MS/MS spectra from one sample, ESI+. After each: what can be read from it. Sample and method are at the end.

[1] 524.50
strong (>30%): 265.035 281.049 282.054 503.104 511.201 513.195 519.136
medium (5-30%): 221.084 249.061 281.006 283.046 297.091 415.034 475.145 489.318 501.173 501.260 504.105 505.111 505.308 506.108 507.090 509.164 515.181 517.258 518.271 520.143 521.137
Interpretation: Likely siloxane background ion. This scan alone may not settle the call. Elutes at 6.3 min.

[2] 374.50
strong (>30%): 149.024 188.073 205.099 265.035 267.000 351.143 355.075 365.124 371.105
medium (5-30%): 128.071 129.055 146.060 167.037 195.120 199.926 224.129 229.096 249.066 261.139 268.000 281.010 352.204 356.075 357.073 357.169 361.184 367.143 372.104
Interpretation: Likely siloxane background ion. This scan alone may not settle the call. Elutes at 6.3 min.

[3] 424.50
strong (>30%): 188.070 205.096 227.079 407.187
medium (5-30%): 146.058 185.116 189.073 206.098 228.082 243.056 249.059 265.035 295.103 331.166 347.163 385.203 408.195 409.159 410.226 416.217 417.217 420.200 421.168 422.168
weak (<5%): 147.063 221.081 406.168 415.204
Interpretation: Likely siloxane background ion. This scan alone may not settle the call. Elutes at 6.3 min.

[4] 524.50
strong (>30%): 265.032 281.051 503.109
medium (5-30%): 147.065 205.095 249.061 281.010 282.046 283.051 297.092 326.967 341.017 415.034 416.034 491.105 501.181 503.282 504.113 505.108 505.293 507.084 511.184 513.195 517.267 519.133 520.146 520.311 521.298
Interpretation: Likely siloxane background ion. This scan alone may not settle the call. Elutes at 6.3 min.

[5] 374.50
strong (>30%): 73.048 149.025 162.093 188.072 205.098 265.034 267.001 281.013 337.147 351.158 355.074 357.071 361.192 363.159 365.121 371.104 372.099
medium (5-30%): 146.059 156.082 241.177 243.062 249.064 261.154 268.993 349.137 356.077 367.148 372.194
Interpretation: Likely siloxane background ion. This scan alone may not settle the call. Elutes at 6.3 min.

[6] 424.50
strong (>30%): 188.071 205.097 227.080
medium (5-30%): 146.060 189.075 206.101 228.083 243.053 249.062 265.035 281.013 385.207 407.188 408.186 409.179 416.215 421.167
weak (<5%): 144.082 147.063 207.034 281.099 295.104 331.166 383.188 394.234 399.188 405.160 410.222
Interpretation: Likely siloxane background ion. This scan alone may not settle the call. Elutes at 6.3 min.

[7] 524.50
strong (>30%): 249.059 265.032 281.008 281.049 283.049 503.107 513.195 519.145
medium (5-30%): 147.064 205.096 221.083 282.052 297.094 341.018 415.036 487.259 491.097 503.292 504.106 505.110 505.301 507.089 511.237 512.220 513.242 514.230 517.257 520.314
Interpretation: Likely siloxane background ion. This scan alone may not settle the call. Elutes at 6.3 min.

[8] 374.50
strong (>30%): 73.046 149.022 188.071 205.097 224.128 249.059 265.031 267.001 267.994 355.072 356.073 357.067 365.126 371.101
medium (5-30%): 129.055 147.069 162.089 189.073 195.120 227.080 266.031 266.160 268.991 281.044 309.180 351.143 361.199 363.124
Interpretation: Likely siloxane background ion. This scan alone may not settle the call. Elutes at 6.3 min.

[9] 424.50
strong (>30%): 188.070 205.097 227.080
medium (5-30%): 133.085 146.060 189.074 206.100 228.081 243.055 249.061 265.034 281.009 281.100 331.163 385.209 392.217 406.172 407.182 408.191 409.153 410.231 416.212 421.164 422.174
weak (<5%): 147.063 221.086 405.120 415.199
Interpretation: Likely siloxane background ion. This scan alone may not settle the call. Elutes at 6.3 min.

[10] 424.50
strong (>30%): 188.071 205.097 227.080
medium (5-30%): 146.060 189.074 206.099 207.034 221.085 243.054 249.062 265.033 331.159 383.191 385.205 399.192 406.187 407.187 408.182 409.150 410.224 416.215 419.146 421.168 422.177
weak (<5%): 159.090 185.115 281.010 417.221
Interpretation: Likely siloxane background ion. This scan alone may not settle the call. Elutes at 6.3 min.

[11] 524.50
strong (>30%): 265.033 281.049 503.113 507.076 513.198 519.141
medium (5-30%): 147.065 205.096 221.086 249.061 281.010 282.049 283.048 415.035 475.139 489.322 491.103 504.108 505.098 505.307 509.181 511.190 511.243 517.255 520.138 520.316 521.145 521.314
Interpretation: Likely siloxane background ion. This scan alone may not settle the call. Elutes at 6.3 min.

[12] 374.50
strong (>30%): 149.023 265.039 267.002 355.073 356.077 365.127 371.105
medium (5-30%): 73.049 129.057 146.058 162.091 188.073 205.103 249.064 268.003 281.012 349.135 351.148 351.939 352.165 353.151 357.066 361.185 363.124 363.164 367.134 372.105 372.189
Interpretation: Likely siloxane background ion. This scan alone may not settle the call. Elutes at 6.3 min.

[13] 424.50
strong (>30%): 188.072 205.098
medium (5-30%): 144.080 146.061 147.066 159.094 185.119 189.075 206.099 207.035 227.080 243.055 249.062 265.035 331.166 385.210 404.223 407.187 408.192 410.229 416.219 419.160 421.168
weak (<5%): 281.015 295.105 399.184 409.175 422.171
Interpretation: Likely siloxane background ion. This scan alone may not settle the call. Elutes at 6.3 min.

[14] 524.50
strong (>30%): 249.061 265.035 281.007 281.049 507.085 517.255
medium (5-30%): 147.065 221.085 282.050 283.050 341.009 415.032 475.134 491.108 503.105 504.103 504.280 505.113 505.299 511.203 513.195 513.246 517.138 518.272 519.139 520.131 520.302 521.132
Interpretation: Likely siloxane background ion. This scan alone may not settle the call. Elutes at 6.3 min.

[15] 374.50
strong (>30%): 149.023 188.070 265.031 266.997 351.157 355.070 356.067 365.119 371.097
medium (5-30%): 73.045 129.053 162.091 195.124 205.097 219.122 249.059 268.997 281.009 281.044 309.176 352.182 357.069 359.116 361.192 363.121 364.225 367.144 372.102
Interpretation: Likely siloxane background ion. This scan alone may not settle the call. Elutes at 6.3 min.

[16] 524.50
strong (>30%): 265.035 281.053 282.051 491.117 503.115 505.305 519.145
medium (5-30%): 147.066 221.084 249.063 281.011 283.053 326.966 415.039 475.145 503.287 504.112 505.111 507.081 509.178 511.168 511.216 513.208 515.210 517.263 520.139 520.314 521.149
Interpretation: Likely siloxane background ion. This scan alone may not settle the call. Elutes at 6.3 min.

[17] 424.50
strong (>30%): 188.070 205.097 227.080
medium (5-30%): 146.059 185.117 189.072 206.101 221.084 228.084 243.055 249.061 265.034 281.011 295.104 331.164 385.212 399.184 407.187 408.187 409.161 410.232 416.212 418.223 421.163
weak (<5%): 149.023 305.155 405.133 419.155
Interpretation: Likely siloxane background ion. This scan alone may not settle the call. Elutes at 6.3 min.

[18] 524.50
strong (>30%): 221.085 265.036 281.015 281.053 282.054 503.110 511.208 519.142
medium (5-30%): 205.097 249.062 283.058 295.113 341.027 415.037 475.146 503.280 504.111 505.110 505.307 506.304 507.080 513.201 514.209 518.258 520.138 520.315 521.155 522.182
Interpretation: Likely siloxane background ion. This scan alone may not settle the call. Elutes at 6.3 min.

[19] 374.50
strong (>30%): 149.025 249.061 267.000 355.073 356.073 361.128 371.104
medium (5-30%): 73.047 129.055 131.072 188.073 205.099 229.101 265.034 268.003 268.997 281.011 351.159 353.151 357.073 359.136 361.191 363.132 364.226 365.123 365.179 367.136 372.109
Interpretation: Likely siloxane background ion. This scan alone may not settle the call. Elutes at 6.3 min.

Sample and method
Species: Homo sapiens
Mass spectrometer: TripleTOF 5600+
Sample metadata: clinical group: NASH with hepatocellular carcinoma; material: serum; method: SWATH positive mode
Study: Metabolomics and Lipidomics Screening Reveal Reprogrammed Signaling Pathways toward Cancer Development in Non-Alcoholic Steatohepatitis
Tags: NASH, HCC, Cancer, Metabolomics
Repository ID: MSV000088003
